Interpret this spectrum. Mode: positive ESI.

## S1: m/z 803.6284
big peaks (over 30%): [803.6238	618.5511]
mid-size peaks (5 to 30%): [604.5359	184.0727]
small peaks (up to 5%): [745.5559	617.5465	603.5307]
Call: Best ion formula, uncertain: C44H88N2O8P+. A better scan would help confirm this. (p = 0.65). It comes off at 6.0 min.

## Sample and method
Organism: Mus musculus
This injection: health: control; enos background: +/+; genotype: db/m; material: sciatic nerve
Data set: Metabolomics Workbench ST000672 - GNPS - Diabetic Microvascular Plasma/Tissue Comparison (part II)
